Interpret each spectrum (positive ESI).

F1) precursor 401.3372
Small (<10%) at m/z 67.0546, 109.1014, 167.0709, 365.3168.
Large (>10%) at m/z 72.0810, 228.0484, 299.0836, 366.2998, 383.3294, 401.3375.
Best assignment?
C22H45N2O4+; most likely C22H44N2O4 as [M+H]+. No structure assigned. (p = 0.76). Retention 257 s.
Annotated peaks: m/z 401.3375 C22H45N2O4+ (precursor) | m/z 366.2998 C22H40NO3+ loss of H2O + NH3 | m/z 365.3168 C22H41N2O2+ loss of 2 H2O | m/z 167.0709 C9H11O3+ | m/z 109.1014 C8H13+ | m/z 72.0810 C4H10N+ | m/z 67.0546 C5H7+

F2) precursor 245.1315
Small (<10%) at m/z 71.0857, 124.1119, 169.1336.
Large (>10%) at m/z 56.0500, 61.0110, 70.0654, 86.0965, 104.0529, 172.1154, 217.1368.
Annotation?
C11H21N2O2S+; most likely C11H20N2O2S as [M+H]+. No structure assigned. (p = 0.84). Retention 186 s.
Annotated peaks: m/z 217.1368 C10H21N2OS+ loss of CO | m/z 172.1154 C9H18NS+ loss of C2H3NO2 | m/z 169.1336 C9H17N2O+ loss of C2H4OS | m/z 124.1119 C8H14N+ | m/z 104.0529 C4H10NS+ | m/z 86.0965 C5H12N+ | m/z 71.0857 C5H11+ | m/z 70.0654 C4H8N+ | m/z 61.0110 C2H5S+ | m/z 56.0500 C3H6N+
Candidates for C11H20N2O2S [M+H]+, with the chance of each: 3-butan-2-yl-6-(2-methylsulfanylethyl)piperazine-2,5-dione, CCC(C)C1NC(=O)C(CCSC)NC1=O (in silico) (0.08) | cyclo(L-leucyl-methionyl), CSCCC1NC(=O)C(CC(C)C)NC1=O (0.05) | not listed (0.87)

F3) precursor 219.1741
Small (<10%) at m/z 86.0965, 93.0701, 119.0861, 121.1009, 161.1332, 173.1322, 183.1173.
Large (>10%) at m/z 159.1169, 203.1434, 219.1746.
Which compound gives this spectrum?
Mass differences fit C2H6O to 173.1322. By mass alone: 173.1322 C13H17+, 159.1169 C12H15+, 121.1009 C9H13+, 119.0861 C9H11+, 93.0701 C7H9+. Retention 219 s.

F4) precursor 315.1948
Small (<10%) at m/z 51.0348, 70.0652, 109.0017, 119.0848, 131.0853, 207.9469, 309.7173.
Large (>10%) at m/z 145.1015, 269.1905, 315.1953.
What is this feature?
Mass differences fit CH2O2 to 269.1905. By mass alone: 145.1015 C11H13+, 131.0853 C10H11+, 70.0652 C4H8N+. Commonly read as 70.0652 (proline immonium), though other structures fit. Retention 233 s.

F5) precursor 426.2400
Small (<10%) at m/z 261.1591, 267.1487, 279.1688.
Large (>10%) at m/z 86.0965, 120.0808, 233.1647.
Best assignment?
Tentatively Leu-Phe-Phe, CC(C)CC(N)C(=O)NC(Cc1ccccc1)C(=O)NC(Cc1ccccc1)C(=O)O or a related isomer (C24H31N3O4, [M+H]+). Likely class: Polypeptides. (p = 0.53). Retention 218 s.
Annotated peaks: m/z 267.1487 C17H19N2O+ | m/z 261.1591 C15H21N2O2+ | m/z 233.1647 C14H21N2O+ | m/z 120.0808 C8H10N+ | m/z 86.0965 C5H12N+
Candidates for C24H31N3O4 [M+H]+, with the chance of each: Phe-Leu-Phe, CC(C)CC(NC(=O)C(N)Cc1ccccc1)C(=O)NC(Cc1ccccc1)C(=O)O (0.25) | Leu-Phe-Phe, CC(C)CC(N)C(=O)NC(Cc1ccccc1)C(=O)NC(Cc1ccccc1)C(=O)O (0.14) | Phe-Phe-Leu, CC(C)CC(NC(=O)C(Cc1ccccc1)NC(=O)C(N)Cc1ccccc1)C(=O)O (0.04) | Phe-Ile-Phe, CCC(C)C(NC(=O)C(N)Cc1ccccc1)C(=O)NC(Cc1ccccc1)C(=O)O (0.03) | not listed (0.54)

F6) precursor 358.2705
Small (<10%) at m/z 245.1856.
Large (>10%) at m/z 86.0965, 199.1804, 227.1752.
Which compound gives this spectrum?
C18H36N3O4+; most likely C18H35N3O4 as [M+H]+. No structure assigned. (p = 0.99). Retention 188 s.
Annotated peaks: m/z 245.1856 C12H25N2O3+ | m/z 227.1752 C12H23N2O2+ | m/z 199.1804 C11H23N2O+ | m/z 86.0965 C5H12N+
Candidates for C18H35N3O4 [M+H]+, with the chance of each: Leu-leu-leu, CC(C)CC(N)C(=O)NC(CC(C)C)C(=O)NC(CC(C)C)C(=O)O (0.15) | Ile-Ile-Ile, CCC(C)C(N)C(=O)NC(C(=O)NC(C(=O)O)C(C)CC)C(C)CC (0.04) | not listed (0.81)

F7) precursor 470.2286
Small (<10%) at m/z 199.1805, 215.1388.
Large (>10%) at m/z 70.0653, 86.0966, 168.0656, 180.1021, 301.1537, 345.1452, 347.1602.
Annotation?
By mass alone: 168.0656 C8H10NO3+, 86.0966 C5H12N+, 70.0653 C4H8N+. Commonly read as 86.0966 (leucine or isoleucine immonium), though other structures fit. Tentative formulas, best first: C25H32N3O6+ (score 0.48, explains 82%). Retention 225 s.

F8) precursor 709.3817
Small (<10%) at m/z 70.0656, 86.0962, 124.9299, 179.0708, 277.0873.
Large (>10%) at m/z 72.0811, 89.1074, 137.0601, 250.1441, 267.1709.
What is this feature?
By mass alone: 137.0601 C8H9O2+, 89.1074 C4H13N2+, 86.0962 C5H12N+, 72.0811 C4H10N+, 70.0656 C4H8N+. Tentative formulas, best first: C41H54N2NaO7+ (score 0.20, explains 95%). Retention 199 s.

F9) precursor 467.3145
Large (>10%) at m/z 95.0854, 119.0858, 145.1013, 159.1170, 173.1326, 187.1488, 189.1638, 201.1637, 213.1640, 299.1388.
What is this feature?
Tentative composition C30H43O4+. (p = 0.74). Retention 258 s.
Annotated peaks: m/z 213.1640 C16H21+ | m/z 201.1637 C15H21+ | m/z 189.1638 C14H21+ | m/z 187.1488 C14H19+ | m/z 173.1326 C13H17+ | m/z 159.1170 C12H15+ | m/z 145.1013 C11H13+ | m/z 119.0858 C9H11+ | m/z 95.0854 C7H11+

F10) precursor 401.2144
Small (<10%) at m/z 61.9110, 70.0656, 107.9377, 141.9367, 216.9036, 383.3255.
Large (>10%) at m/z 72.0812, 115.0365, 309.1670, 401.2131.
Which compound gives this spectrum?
By mass alone: 72.0812 C4H10N+, 70.0656 C4H8N+. Retention 221 s.

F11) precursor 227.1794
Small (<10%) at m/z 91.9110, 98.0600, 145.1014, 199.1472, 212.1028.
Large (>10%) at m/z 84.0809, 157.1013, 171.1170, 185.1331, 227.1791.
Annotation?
Mass differences fit C2H4 to 199.1472, C3H6 to 185.1331, C4H8 to 171.1170. By mass alone: 171.1170 C13H15+, 157.1013 C12H13+, 145.1014 C11H13+. Retention 326 s.

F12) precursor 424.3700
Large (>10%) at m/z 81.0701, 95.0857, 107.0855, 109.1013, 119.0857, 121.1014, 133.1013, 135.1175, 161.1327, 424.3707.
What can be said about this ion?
By mass alone: 161.1327 C12H17+, 133.1013 C10H13+, 121.1014 C9H13+, 119.0857 C9H11+, 109.1013 C8H13+, 107.0855 C8H11+, 95.0857 C7H11+, 81.0701 C6H9+. Retention 305 s.

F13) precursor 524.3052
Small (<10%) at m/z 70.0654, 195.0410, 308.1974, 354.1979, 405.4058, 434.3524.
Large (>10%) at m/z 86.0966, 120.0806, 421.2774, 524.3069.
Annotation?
By mass alone: 120.0806 C8H10N+, 86.0966 C5H12N+, 70.0654 C4H8N+. Commonly read as 120.0806 (phenylalanine immonium), 86.0966 (leucine or isoleucine immonium), 70.0654 (proline immonium), though other structures fit. Retention 195 s.

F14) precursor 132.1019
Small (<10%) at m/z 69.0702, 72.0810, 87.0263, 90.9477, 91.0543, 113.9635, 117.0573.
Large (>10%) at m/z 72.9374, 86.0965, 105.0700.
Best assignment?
C6H14NO2+; most likely C6H13NO2 as [M+H]+. No structure assigned. A better scan would help confirm this. (p = 0.82). Retention 212 s.
Annotated peaks: m/z 86.0965 C5H12N+ loss of CH2O2 | m/z 72.0810 C4H10N+ loss of C2H4O2 | m/z 69.0702 C5H9+ loss of CH5NO2
Candidates for C6H13NO2 [M+H]+, with the chance of each: Leucine, CC(C)CC(N)C(=O)O (0.13) | Isoleucine, CCC(C)C(N)C(=O)O (0.05) | not listed (0.82)

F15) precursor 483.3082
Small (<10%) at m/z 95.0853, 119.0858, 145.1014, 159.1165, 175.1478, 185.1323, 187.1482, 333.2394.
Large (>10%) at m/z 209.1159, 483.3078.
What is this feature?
By mass alone: 159.1165 C12H15+, 145.1014 C11H13+, 119.0858 C9H11+, 95.0853 C7H11+. Retention 331 s.

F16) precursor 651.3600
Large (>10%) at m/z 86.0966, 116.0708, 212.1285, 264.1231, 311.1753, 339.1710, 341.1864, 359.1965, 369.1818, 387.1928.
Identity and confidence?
Tentative composition C32H51N4O10+. (p = 0.64). Retention 205 s.
Annotated peaks: m/z 387.1928 C21H27N2O5+ | m/z 369.1818 C21H25N2O4+ | m/z 359.1965 C20H27N2O4+ | m/z 341.1864 C20H25N2O3+ | m/z 339.1710 C20H23N2O3+ | m/z 311.1753 C19H23N2O2+ | m/z 264.1231 C14H18NO4+ | m/z 212.1285 C11H18NO3+ | m/z 116.0708 C5H10NO2+ | m/z 86.0966 C5H12N+

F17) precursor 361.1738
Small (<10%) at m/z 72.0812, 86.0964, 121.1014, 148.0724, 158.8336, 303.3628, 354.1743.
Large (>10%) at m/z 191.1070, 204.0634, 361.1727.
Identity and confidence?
Tentative composition C17H26N2NaO5+. A better scan would help confirm this. (p = 0.83). Retention 205 s.
Annotated peaks: m/z 361.1727 C17H26N2NaO5+ (precursor) | m/z 204.0634 C9H11NNaO3+ | m/z 191.1070 C12H15O2+ | m/z 148.0724 C7H11NNaO+ | m/z 121.1014 C9H13+ | m/z 86.0964 C5H12N+ | m/z 72.0812 C4H10N+

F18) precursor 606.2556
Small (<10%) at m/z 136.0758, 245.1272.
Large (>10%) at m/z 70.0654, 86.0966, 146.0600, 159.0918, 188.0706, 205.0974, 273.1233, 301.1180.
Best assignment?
Tentative composition C31H36N5O8+. This ion alone may not settle the call. (p = 0.70). Retention 189 s.
Annotated peaks: m/z 301.1180 C16H17N2O4+ | m/z 273.1233 C15H17N2O3+ | m/z 205.0974 C11H13N2O2+ | m/z 188.0706 C11H10NO2+ | m/z 159.0918 C10H11N2+ | m/z 146.0600 C9H8NO+ | m/z 136.0758 C8H10NO+ | m/z 86.0966 C5H12N+ | m/z 70.0654 C4H8N+

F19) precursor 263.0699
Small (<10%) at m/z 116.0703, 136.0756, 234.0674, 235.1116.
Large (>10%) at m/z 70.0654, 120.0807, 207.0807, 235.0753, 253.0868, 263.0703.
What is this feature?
Mass differences fit CO to 235.0753. By mass alone: 136.0756 C8H10NO+, 120.0807 C8H10N+, 116.0703 C5H10NO2+, 70.0654 C4H8N+. Commonly read as 120.0807 (phenylalanine immonium), 70.0654 (proline immonium), though other structures fit. Retention 196 s.

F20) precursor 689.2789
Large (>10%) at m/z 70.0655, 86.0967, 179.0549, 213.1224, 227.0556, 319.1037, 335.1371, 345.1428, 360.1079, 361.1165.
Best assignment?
Tentative composition C34H42N4NaO10+. (p = 0.59). Retention 191 s.
Annotated peaks: m/z 361.1165 C19H18N2NaO4+ | m/z 360.1079 C18H18NO7+ | m/z 345.1428 C16H22N2NaO5+ | m/z 335.1371 C18H20N2NaO3+ | m/z 319.1037 C14H15N4O5+ | m/z 86.0967 C5H12N+ | m/z 70.0655 C4H8N+
Candidates for C34H42N4O10 [M+Na]+, with the chance of each: COC(=O)C1C(=O)c2c([nH]c(CC3NC(=O)C(C)=C3CCO)c2C)C1c1[nH]c(CC2NC(=O)C(C(O)CO)=C2C)c(C)c1CCC(=O)O (in silico) (0.14) | not listed (0.86)

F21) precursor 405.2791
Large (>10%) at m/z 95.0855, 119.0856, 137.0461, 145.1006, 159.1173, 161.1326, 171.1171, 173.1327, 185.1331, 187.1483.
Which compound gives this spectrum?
Tentative formulas, best first: C28H37O2+ (score 0.67, explains 90%). Under C28H37O2+: fragments: 187.1483 C14H19+, 185.1331 C14H17+, 173.1327 C13H17+, 171.1171 C13H15+, 161.1326 C12H17+, 159.1173 C12H15+, 145.1006 C11H13+, 119.0856 C9H11+, 95.0855 C7H11+. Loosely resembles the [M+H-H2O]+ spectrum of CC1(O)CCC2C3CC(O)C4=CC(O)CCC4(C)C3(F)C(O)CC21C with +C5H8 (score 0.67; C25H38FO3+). Retention 285 s.

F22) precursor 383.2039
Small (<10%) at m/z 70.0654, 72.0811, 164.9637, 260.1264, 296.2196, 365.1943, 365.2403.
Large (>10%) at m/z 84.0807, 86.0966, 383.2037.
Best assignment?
Mass differences fit H2O to 365.1943. By mass alone: 86.0966 C5H12N+, 84.0807 C5H10N+, 72.0811 C4H10N+, 70.0654 C4H8N+. Commonly read as 86.0966 (leucine or isoleucine immonium), 84.0807 (lysine or pipecolate immonium), 70.0654 (proline immonium), though other structures fit. Retention 199 s.

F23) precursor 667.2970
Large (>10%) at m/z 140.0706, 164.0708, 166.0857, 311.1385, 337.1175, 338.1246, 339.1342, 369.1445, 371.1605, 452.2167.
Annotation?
Tentative composition C34H43N4O10+. (p = 0.72). Retention 192 s.
Annotated peaks: m/z 452.2167 C25H30N3O5+ | m/z 371.1605 C20H23N2O5+ | m/z 369.1445 C20H21N2O5+ | m/z 339.1342 C19H19N2O4+ | m/z 338.1246 C16H20NO7+ | m/z 337.1175 C19H17N2O4+ | m/z 311.1385 C18H19N2O3+ | m/z 166.0857 C9H12NO2+ | m/z 164.0708 C9H10NO2+ | m/z 140.0706 C7H10NO2+

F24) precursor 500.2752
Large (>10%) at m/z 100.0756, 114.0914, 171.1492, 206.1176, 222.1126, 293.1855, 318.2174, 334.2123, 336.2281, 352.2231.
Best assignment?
C27H38N3O6+; most likely C27H37N3O6 as [M+H]+. No structure assigned. Likely class: Phenols. (p = 0.80). Retention 189 s.
Annotated peaks: m/z 352.2231 C18H30N3O4+ | m/z 336.2281 C18H30N3O3+ | m/z 334.2123 C18H28N3O3+ | m/z 318.2174 C18H28N3O2+ | m/z 293.1855 C16H25N2O3+ | m/z 222.1126 C12H16NO3+ | m/z 206.1176 C12H16NO2+ | m/z 171.1492 C9H19N2O+ | m/z 114.0914 C6H12NO+ | m/z 100.0756 C5H10NO+
Candidates for C27H37N3O6 [M+H]+, with the chance of each: CC(=O)NCCCCN(CCCNC(=O)CCc1ccc(O)cc1)C(=O)CCc1ccc(O)c(O)c1 (in silico) (0.11) | CC(=O)NCCCCN(CCCNC(=O)CCc1ccc(O)c(O)c1)C(=O)CCc1ccc(O)cc1 (in silico) (0.03) | not listed (0.86)

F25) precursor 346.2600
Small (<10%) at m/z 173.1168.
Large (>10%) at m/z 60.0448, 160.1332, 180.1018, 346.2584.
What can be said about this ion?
By mass alone: 160.1332 C8H18NO2+, 60.0448 C2H6NO+. Retention 227 s.

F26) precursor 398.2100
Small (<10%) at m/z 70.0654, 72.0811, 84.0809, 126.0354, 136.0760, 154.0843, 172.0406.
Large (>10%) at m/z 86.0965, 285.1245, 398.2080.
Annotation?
C17H33N3NaO4S+; most likely C17H33N3O4S as [M+Na]+. No structure assigned. (p = 0.78). Retention 187 s.
Annotated peaks: m/z 398.2080 C17H33N3NaO4S+ (precursor) | m/z 285.1245 C11H22N2NaO3S+ | m/z 172.0406 C5H11NNaO2S+ | m/z 154.0843 C6H13NNaO2+ | m/z 136.0760 C8H10NO+ | m/z 126.0354 C4H9NNaS+ | m/z 86.0965 C5H12N+ | m/z 84.0809 C5H10N+ | m/z 72.0811 C4H10N+ | m/z 70.0654 C4H8N+

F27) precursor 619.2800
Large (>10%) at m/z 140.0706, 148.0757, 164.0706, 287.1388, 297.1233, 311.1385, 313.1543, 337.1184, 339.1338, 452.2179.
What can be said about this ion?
By mass alone: 140.0706 C7H10NO2+. Tentative formulas, best first: C38H39N2O6+ (score 0.27, explains 97%). Retention 223 s.

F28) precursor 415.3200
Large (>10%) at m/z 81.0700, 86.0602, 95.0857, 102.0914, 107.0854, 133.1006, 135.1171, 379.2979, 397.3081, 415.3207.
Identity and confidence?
By mass alone: 135.1171 C10H15+, 133.1006 C10H13+, 107.0854 C8H11+, 102.0914 C5H12NO+, 95.0857 C7H11+, 86.0602 C4H8NO+, 81.0700 C6H9+. Retention 242 s.

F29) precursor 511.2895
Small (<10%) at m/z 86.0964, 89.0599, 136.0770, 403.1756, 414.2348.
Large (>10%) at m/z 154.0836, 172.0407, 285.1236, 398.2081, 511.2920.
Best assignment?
By mass alone: 89.0599 C4H9O2+, 86.0964 C5H12N+. Retention 211 s.

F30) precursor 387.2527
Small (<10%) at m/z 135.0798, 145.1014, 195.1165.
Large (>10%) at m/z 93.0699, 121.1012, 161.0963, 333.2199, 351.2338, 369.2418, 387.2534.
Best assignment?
C24H35O4+; most likely C24H34O4 as [M+H]+. No structure assigned. (p = 0.71). Retention 263 s.
Annotated peaks: m/z 387.2534 C24H35O4+ (precursor) | m/z 369.2418 C24H33O3+ loss of H2O | m/z 195.1165 C15H15+ | m/z 161.0963 C11H13O+ | m/z 145.1014 C11H13+ | m/z 135.0798 C9H11O+ | m/z 121.1012 C9H13+ | m/z 93.0699 C7H9+
Candidates, with the chance of each: 12alpha-hydroxy-3-oxochola-4,6-dien-24-oate, CC(CCC(=O)O)C1CCC2C3C=CC4=CC(=O)CCC4(C)C3CC(O)C12C as [M+H]+ (0.22) | 1,7-Dioxo-5beta-chol-2-en-24-oic acid, CC(CCC(=O)O)C1CCC2C3C(=O)CC4CC=CC(=O)C4(C)C3CCC12C as [M+H]+ (0.08) | 3alpha,12alpha-Dihydroxy-6-oxo-5beta-chol-7-en-24-oic Acid, CC(CCC(=O)O)C1CCC2C3=CC(=O)C4CC(O)CCC4(C)C3CC(O)C21C as [M+H-H2O]+ (0.05) | CC(CCC(=O)O)C1CCC2C3C(O)CC4=CC(=O)CCC4(C)C3C=CC12C as [M+H]+ (in silico) (0.05) | not listed (0.60)

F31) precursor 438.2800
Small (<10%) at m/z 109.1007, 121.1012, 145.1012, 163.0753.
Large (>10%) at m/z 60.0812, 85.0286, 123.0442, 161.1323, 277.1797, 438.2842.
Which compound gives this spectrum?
By mass alone: 161.1323 C12H17+, 145.1012 C11H13+, 123.0442 C7H7O2+, 121.1012 C9H13+, 109.1007 C8H13+, 85.0286 C4H5O2+, 60.0812 C3H10N+. Commonly read as 85.0286 (the acylcarnitine marker), though other structures fit. Retention 260 s.

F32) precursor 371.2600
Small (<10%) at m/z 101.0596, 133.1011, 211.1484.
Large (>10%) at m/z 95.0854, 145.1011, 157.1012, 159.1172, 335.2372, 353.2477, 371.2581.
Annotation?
By mass alone: 159.1172 C12H15+, 157.1012 C12H13+, 145.1011 C11H13+, 133.1011 C10H13+, 101.0596 C5H9O2+, 95.0854 C7H11+. Retention 262 s.

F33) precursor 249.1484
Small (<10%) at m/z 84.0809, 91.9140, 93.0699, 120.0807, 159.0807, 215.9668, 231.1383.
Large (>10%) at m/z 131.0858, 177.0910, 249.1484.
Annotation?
Mass differences fit H2O to 231.1383. By mass alone: 131.0858 C10H11+, 93.0699 C7H9+, 84.0809 C5H10N+. Retention 189 s.

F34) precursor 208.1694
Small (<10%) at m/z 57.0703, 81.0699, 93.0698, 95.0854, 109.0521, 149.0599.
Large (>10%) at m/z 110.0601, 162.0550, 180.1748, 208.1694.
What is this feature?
C13H22NO+; most likely C13H21NO as [M+H]+. No structure assigned. Retention 309 s.

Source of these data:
Species: Mus musculus
Instrument: Q Exactive
Run details: latitude and longitude as deposited: 40.10 N, 107.25 W; strain: C57BL/6N; treatment: heat-killed Mycobacterium vaccae immunization (vs vehicle); setting: chronic disruption of rhythms; material: feces; social defeat: SD; time: day 48; method: C18 reverse phase, positive mode, Q Exactive
Study: ONR Primary - Stool
Accession: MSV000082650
